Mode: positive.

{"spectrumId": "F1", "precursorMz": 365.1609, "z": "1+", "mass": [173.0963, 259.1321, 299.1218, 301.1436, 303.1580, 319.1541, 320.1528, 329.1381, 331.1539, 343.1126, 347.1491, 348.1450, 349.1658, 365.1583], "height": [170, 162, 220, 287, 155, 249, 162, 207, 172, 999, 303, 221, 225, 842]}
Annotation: Tentative composition C19H25O7+. Estimated probability 0.72. Retention 5.3 min.
Fragment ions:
173.0963 = C12H13O+
259.1321 = C16H19O3+
301.1436 = C18H21O4+ loss of CH2O2 + H2O
303.1580 = C18H23O4+ loss of CH2O3
319.1541 = C18H23O5+ loss of CH2O2
329.1381 = C19H21O5+ loss of 2 H2O
347.1491 = C19H23O6+ loss of H2O
365.1583 = C19H25O7+ precursor

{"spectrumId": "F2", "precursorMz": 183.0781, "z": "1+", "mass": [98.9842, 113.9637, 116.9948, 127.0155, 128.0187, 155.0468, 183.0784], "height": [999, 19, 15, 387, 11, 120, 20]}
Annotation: Likely Triethyl phosphate, CCOP(=O)(OCC)OCC or a close isomer (C6H15O4P, [M+H]+). Class: Organic phosphoric acids and derivatives. Estimated probability 0.76. Retention 5.3 min.
Possible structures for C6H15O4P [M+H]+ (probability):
Triethyl phosphate, CCOP(=O)(OCC)OCC, p=0.49
not listed, p=0.51
Fragment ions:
98.9842 = H4O4P+ loss of C6H12
127.0155 = C2H8O4P+ loss of C4H8
155.0468 = C4H12O4P+ loss of C2H4
183.0784 = C6H16O4P+ precursor

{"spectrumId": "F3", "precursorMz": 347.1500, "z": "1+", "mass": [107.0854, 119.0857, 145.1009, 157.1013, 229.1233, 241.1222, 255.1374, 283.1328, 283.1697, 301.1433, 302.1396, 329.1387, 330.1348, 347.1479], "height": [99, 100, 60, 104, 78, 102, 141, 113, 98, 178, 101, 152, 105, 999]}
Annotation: Reads as calcium adduct ion (CaC16H28O4Na+). Estimated probability 0.54. Retention 5.3 min.

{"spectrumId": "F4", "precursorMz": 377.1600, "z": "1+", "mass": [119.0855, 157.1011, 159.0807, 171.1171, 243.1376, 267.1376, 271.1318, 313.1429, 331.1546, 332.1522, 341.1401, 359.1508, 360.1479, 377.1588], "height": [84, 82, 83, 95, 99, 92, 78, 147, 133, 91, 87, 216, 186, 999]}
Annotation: Ion C20H25O7+, likely [M+H]+ of C20H24O7; structure open. Estimated probability 0.74. Retention 5.2 min.
Fragment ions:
119.0855 = C9H11+
157.1011 = C12H13+
159.0807 = C11H11O+
171.1171 = C13H15+
243.1376 = C16H19O2+
267.1376 = C18H19O2+
271.1318 = C17H19O3+
313.1429 = C19H21O4+ loss of CH2O2 + H2O
331.1546 = C19H23O5+ loss of CH2O2
341.1401 = C20H21O5+ loss of 2 H2O
359.1508 = C20H23O6+ loss of H2O
377.1588 = C20H25O7+ precursor

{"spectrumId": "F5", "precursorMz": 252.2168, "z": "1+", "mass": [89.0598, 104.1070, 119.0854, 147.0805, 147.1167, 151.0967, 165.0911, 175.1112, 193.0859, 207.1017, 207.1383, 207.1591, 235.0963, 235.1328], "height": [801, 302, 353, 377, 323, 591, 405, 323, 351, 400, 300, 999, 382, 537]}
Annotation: Precursor loses C2H7N to 207.1591. By mass alone: 104.1070 C5H14NO+. Often a marker: 104.1070 (choline); isomers are possible. Retention 5.3 min.

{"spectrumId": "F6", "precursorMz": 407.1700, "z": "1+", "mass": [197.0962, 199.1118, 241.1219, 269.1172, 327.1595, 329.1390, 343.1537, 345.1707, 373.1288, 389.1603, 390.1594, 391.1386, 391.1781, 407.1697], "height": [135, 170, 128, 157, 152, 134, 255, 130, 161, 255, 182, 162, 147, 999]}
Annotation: Ion C21H27O8+, likely [M+H]+ of C21H26O8; structure open. Estimated probability 0.83. Retention 5.2 min.
Possible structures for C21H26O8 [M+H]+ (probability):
CC1=CC(=O)C(O)C2(C)C1CC1OC(=O)CC3(O)C4(C)OCC13C2C(=CO)C4O, p=0.04
Ailantinol A, COC(=O)C(C)C1CC(=O)OC2CC3C(C)=CC(=O)C(O)C3(C)C3C(=O)OCC213, p=0.04
C=C1C(O)C2(O)OCC34C(CC5C(C)=CC(=O)C(O)C5(C)C23)OC(=O)C(OC)C14, p=0.03
not listed, p=0.89
Fragment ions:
197.0962 = C14H13O+
199.1118 = C14H15O+
241.1219 = C16H17O2+
269.1172 = C17H17O3+
327.1595 = C20H23O4+ loss of CH4O4
329.1390 = C19H21O5+ loss of C2H6O3
343.1537 = C20H23O5+ loss of CH2O2 + H2O
345.1707 = C20H25O5+ loss of CH2O3
373.1288 = C20H21O7+ loss of CH6O
389.1603 = C21H25O7+ loss of H2O
391.1386 = C20H23O8+ loss of CH4
407.1697 = C21H27O8+ precursor

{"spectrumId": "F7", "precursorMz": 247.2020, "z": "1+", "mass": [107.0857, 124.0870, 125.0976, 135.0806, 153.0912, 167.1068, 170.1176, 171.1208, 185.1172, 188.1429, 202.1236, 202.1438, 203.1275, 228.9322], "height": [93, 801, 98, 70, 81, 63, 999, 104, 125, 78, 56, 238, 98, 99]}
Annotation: Tentative composition C12H27N2O3+. Estimated probability 0.53. Retention 5.3 min.
Fragment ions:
107.0857 = C8H11+
135.0806 = C9H11O+
170.1176 = C9H16NO2+ loss of C3H11NO
202.1438 = C10H20NO3+ loss of C2H7N

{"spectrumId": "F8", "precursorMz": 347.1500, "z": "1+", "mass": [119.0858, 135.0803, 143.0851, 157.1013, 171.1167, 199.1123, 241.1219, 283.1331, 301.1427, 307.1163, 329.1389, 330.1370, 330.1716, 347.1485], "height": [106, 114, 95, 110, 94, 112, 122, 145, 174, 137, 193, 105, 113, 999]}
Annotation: Tentative composition C19H23O6+. Estimated probability 0.79. Retention 5.2 min.
Fragment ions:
119.0858 = C9H11+
135.0803 = C9H11O+
143.0851 = C11H11+
157.1013 = C12H13+
171.1167 = C13H15+
199.1123 = C14H15O+
241.1219 = C16H17O2+
283.1331 = C18H19O3+ loss of CH2O2 + H2O
301.1427 = C18H21O4+ loss of CH2O2
307.1163 = C16H19O6+ loss of C3H4
329.1389 = C19H21O5+ loss of H2O
347.1485 = C19H23O6+ precursor

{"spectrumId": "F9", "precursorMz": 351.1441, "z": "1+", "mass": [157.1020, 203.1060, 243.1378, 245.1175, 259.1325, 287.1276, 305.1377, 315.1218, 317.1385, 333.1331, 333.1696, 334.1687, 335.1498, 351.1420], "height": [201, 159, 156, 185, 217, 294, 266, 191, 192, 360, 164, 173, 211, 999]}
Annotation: Ion C18H23O7+, likely [M+H]+ of C18H22O7; structure open. Estimated probability 0.83. Retention 5.3 min.
Fragment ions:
157.1020 = C12H13+
203.1060 = C13H15O2+
243.1378 = C16H19O2+
245.1175 = C15H17O3+
259.1325 = C16H19O3+ loss of C2H4O4
287.1276 = C17H19O4+ loss of CH2O2 + H2O
305.1377 = C17H21O5+ loss of CH2O2
315.1218 = C18H19O5+ loss of 2 H2O
333.1331 = C18H21O6+ loss of H2O
351.1420 = C18H23O7+ precursor

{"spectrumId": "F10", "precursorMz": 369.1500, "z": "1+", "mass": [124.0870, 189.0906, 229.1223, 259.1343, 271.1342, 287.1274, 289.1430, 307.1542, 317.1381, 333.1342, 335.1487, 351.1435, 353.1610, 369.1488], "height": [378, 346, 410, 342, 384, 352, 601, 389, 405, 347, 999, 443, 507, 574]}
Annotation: Unassigned. Retention 5.3 min.

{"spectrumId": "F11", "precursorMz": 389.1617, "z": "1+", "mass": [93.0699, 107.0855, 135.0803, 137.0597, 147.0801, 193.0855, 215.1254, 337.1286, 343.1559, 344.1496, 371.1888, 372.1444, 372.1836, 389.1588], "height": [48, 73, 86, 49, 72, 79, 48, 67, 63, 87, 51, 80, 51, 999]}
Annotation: Tentative composition C21H25O7+. A better scan would help confirm this. Estimated probability 0.70. Retention 5.2 min.
Fragment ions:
93.0699 = C7H9+
107.0855 = C8H11+
135.0803 = C9H11O+
137.0597 = C8H9O2+
147.0801 = C10H11O+
193.0855 = C11H13O3+
337.1286 = C17H21O7+ loss of C4H4
343.1559 = C20H23O5+ loss of CH2O2
389.1588 = C21H25O7+ precursor

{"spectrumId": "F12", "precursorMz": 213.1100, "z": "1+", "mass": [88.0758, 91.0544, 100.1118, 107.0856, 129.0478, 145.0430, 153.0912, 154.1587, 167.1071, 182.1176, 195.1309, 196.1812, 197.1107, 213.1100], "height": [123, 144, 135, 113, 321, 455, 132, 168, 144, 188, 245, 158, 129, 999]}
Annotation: By mass alone: 88.0758 C4H10NO+. Retention 5.3 min.

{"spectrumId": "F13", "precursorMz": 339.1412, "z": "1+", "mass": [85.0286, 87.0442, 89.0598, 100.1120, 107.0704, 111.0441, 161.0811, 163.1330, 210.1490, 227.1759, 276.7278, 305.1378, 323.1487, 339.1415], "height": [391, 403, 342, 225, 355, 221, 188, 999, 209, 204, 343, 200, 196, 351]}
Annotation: Tentative composition C17H23O7+. A better scan would help confirm this. Estimated probability 0.57. Retention 5.3 min.
Fragment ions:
85.0286 = C4H5O2+
87.0442 = C4H7O2+
89.0598 = C4H9O2+
107.0704 = C4H11O3+
111.0441 = C6H7O2+
161.0811 = C7H13O4+
339.1415 = C17H23O7+ precursor

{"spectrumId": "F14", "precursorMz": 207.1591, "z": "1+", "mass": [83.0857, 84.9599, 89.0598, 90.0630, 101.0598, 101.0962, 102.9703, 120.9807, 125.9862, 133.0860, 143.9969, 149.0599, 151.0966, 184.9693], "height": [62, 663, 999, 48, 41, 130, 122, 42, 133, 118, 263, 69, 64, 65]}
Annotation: Ion C10H23O4+, likely [M+H]+ of C10H22O4; structure open. A better scan would help confirm this. Estimated probability 0.89. Retention 5.2 min.
Fragment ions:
83.0857 = C6H11+
89.0598 = C4H9O2+
101.0598 = C5H9O2+
101.0962 = C6H13O+
133.0860 = C6H13O3+ loss of C4H10O
151.0966 = C6H15O4+ loss of C4H8

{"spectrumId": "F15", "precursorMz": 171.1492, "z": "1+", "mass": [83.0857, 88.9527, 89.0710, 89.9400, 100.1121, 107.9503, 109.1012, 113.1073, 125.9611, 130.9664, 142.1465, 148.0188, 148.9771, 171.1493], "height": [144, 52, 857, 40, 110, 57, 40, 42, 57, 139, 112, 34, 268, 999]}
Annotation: Ion C9H19N2O+, likely [M+H]+ of C9H18N2O; structure open. Estimated probability 0.90. Retention 5.3 min.
Possible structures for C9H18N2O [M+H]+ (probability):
1-Cyclohexyl-3-ethylurea, CCNC(=O)NC1CCCCC1, p=0.12
not listed, p=0.88
Fragment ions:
83.0857 = C6H11+ loss of C3H8N2O
89.0710 = C3H9N2O+ loss of C6H10
100.1121 = C6H14N+ loss of C3H5NO
109.1012 = C8H13+ loss of CH6N2O
113.1073 = C6H13N2+ loss of C3H6O
171.1493 = C9H19N2O+ precursor

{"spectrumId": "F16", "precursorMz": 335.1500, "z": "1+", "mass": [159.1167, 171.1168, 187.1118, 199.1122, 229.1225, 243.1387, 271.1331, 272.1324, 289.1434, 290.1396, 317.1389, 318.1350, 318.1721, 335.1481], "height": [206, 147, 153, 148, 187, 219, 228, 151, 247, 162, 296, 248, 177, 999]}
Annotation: Ion C18H23O6+, likely [M+H]+ of C18H22O6; structure open. Estimated probability 0.81. Retention 5.3 min.
Fragment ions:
159.1167 = C12H15+
171.1168 = C13H15+
187.1118 = C13H15O+
199.1122 = C14H15O+
229.1225 = C15H17O2+
243.1387 = C16H19O2+ loss of C2H4O4
271.1331 = C17H19O3+ loss of CH2O2 + H2O
289.1434 = C17H21O4+ loss of CH2O2
317.1389 = C18H21O5+ loss of H2O
335.1481 = C18H23O6+ precursor

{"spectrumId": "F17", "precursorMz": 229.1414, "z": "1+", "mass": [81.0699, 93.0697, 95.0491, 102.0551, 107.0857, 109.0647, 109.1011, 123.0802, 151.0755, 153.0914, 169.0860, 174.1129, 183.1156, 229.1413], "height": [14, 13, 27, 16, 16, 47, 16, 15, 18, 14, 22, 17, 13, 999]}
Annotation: Likely Triethylene glycol monobutyl ether, CCCCOCCOCCOCCO (C10H22O4, [M+Na]+). Another ion of the same compound would help confirm this. Estimated probability 0.79. Retention 5.2 min.
Fragment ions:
81.0699 = C6H9+
93.0697 = C7H9+
95.0491 = C6H7O+
107.0857 = C8H11+
109.0647 = C7H9O+
109.1011 = C8H13+
123.0802 = C8H11O+
229.1413 = C10H22NaO4+ precursor

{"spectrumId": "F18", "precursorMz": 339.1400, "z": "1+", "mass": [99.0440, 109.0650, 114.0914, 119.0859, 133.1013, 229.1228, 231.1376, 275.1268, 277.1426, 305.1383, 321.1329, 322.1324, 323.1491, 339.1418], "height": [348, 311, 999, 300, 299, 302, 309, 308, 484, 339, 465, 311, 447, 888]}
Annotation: By mass alone: 133.1013 C10H13+, 119.0859 C9H11+. Retention 5.2 min.

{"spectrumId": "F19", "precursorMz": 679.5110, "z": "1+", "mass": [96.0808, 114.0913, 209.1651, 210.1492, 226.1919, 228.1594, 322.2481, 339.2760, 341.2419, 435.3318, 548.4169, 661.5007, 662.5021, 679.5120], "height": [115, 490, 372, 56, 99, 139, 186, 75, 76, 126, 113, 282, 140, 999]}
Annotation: Composition C36H67N6O6+; not identified further. Class: Lactams. A better scan would help confirm this. Estimated probability 0.90. Retention 5.2 min.
Fragment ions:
96.0808 = C6H10N+
114.0913 = C6H12NO+
209.1651 = C12H21N2O+
210.1492 = C12H20NO2+
226.1919 = C12H24N3O+
228.1594 = C12H22NO3+
322.2481 = C18H32N3O2+
339.2760 = C18H35N4O2+
548.4169 = C30H54N5O4+
661.5007 = C36H65N6O5+ loss of H2O
679.5120 = C36H67N6O6+ precursor

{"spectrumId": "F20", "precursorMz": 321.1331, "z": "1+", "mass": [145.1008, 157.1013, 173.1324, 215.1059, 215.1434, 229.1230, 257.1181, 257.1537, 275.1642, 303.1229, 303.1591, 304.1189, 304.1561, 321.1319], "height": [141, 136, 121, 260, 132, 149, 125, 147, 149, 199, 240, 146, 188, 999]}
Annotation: Ion C17H21O6+, likely [M+H]+ of C17H20O6; structure open. Estimated probability 0.82. Retention 5.3 min.
Fragment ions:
145.1008 = C11H13+
157.1013 = C12H13+
173.1324 = C13H17+
215.1059 = C14H15O2+
215.1434 = C15H19O+
229.1230 = C15H17O2+ loss of C2H4O4
257.1181 = C16H17O3+ loss of CH2O2 + H2O
303.1229 = C17H19O5+ loss of H2O
321.1319 = C17H21O6+ precursor

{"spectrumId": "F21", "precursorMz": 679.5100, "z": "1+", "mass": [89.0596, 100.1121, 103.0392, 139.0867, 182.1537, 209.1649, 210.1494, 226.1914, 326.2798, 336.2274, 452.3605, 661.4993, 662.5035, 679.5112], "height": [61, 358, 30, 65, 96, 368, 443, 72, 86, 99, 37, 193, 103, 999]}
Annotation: Tentatively O=C1CCCCC(=O)NCCCCCCNC(=O)CCCCC(=O)NCCCCCCNC(=O)CCCCC(=O)NCCCCCCN1 or a related isomer (C36H66N6O6, [M+H]+). Class: Lactams. Estimated probability 0.51. Retention 5.3 min.
Possible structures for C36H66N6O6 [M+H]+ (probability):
O=C1CCCCC(=O)NCCCCCCNC(=O)CCCCC(=O)NCCCCCCNC(=O)CCCCC(=O)NCCCCCCN1, p=0.35
not listed, p=0.65
Fragment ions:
100.1121 = C6H14N+
103.0392 = C4H7O3+
139.0867 = C7H11N2O+
182.1537 = C11H20NO+
209.1649 = C12H21N2O+
210.1494 = C12H20NO2+
226.1914 = C12H24N3O+
326.2798 = C18H36N3O2+
336.2274 = C18H30N3O3+
452.3605 = C24H46N5O3+
661.4993 = C36H65N6O5+ loss of H2O
679.5112 = C36H67N6O6+ precursor

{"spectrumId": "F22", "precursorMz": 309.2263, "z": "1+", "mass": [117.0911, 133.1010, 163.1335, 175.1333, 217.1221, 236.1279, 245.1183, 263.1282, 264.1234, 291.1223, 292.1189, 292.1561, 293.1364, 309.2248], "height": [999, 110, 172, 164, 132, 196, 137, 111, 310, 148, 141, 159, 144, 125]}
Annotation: Ion C15H33O6+, likely [M+H]+ of C15H32O6; structure open. Retention 5.3 min.

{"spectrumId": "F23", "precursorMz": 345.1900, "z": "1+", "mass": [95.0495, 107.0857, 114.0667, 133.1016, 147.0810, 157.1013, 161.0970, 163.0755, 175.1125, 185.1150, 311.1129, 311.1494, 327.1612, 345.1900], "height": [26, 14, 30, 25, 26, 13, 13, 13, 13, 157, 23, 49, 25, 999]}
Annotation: By mass alone: 157.1013 C12H13+, 133.1016 C10H13+, 107.0857 C8H11+. Retention 5.3 min.

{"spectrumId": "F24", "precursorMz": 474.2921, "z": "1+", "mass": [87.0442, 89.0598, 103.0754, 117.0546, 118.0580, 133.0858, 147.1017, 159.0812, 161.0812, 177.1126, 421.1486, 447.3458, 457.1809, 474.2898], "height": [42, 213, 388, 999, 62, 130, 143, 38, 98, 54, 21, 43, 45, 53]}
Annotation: Tentatively COCCOCCOCCOCCOCCOCCOCCOCCOCC(=O)OC (C20H40O11, [M+NH4]+). Class: Carboxylic acids and derivatives. Estimated probability 0.65. Retention 5.2 min.
Possible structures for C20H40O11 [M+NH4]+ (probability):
COCCOCCOCCOCCOCCOCCOCCOCCOCC(=O)OC, p=0.65
COCCOCCOCCOCCOCCOCCOCCOCCOCCC(=O)O, p=0.05
not listed, p=0.30
Fragment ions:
87.0442 = C4H7O2+
89.0598 = C4H9O2+
103.0754 = C5H11O2+
117.0546 = C5H9O3+
133.0858 = C6H13O3+
147.1017 = C7H15O3+
161.0812 = C7H13O4+
177.1126 = C8H17O4+
474.2898 = C20H44NO11+ precursor

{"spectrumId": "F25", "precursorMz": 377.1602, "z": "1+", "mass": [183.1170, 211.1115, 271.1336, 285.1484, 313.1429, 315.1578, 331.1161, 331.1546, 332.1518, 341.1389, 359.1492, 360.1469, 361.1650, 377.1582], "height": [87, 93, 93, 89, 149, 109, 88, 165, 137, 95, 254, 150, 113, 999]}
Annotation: Ion C20H25O7+, likely [M+H]+ of C20H24O7; structure open. Estimated probability 0.75. Retention 5.3 min.
Fragment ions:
183.1170 = C14H15+
211.1115 = C15H15O+
271.1336 = C17H19O3+
285.1484 = C18H21O3+ loss of C2H4O4
313.1429 = C19H21O4+ loss of CH2O2 + H2O
315.1578 = C19H23O4+ loss of CH2O3
331.1161 = C18H19O6+ loss of C2H6O
331.1546 = C19H23O5+ loss of CH2O2
341.1389 = C20H21O5+ loss of 2 H2O
359.1492 = C20H23O6+ loss of H2O
377.1582 = C20H25O7+ precursor

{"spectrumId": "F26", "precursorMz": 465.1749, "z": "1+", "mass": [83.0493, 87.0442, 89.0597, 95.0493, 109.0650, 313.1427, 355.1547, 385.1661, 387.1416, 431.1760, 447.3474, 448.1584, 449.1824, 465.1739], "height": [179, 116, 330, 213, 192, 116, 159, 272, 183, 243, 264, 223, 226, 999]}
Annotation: Tentative composition C23H29O10+. Estimated probability 0.81. Retention 5.2 min.
Fragment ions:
83.0493 = C5H7O+
87.0442 = C4H7O2+
89.0597 = C4H9O2+
95.0493 = C6H7O+
109.0650 = C7H9O+
313.1427 = C19H21O4+
355.1547 = C21H23O5+
385.1661 = C22H25O6+ loss of CH4O4
387.1416 = C21H23O7+ loss of C2H6O3
465.1739 = C23H29O10+ precursor

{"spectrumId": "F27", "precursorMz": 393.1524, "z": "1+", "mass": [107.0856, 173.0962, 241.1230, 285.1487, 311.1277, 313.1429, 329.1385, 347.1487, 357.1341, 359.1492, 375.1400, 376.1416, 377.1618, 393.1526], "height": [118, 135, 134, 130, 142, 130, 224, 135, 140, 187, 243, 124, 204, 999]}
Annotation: Likely metal adduct ion. Estimated probability 0.63. Retention 5.2 min.

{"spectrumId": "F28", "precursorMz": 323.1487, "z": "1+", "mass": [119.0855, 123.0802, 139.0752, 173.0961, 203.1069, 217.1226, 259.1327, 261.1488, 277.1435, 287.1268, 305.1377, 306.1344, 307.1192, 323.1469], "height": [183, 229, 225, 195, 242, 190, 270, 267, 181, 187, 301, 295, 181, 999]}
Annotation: Ion C17H23O6+, likely [M+H]+ of C17H22O6; structure open. Estimated probability 0.83. Retention 5.3 min.
Fragment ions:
119.0855 = C9H11+
123.0802 = C8H11O+
139.0752 = C8H11O2+
173.0961 = C12H13O+
203.1069 = C13H15O2+
217.1226 = C14H17O2+
259.1327 = C16H19O3+ loss of CH2O2 + H2O
261.1488 = C16H21O3+ loss of CH2O3
277.1435 = C16H21O4+ loss of CH2O2
287.1268 = C17H19O4+ loss of 2 H2O
305.1377 = C17H21O5+ loss of H2O
307.1192 = C16H19O6+ loss of CH4
323.1469 = C17H23O6+ precursor

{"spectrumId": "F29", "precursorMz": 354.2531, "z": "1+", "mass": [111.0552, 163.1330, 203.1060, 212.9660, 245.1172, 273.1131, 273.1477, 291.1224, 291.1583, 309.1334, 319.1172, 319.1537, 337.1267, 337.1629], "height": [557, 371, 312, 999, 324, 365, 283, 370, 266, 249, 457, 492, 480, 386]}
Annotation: By mass alone: 163.1330 C8H19O3+, 111.0552 C5H7N2O+. Retention 5.1 min.

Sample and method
Source given for the study: environmental samples
Acquired on: Q Exactive
Preparation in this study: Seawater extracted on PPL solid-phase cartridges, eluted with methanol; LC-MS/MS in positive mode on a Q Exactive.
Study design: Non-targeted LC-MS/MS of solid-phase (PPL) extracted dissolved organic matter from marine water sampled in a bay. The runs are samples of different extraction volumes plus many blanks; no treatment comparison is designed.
Material: seawater dissolved organic matter
Extract: PPL solid-phase extraction
Method: positive mode
Study: Marine DOM Hawaii K-Bay Survey
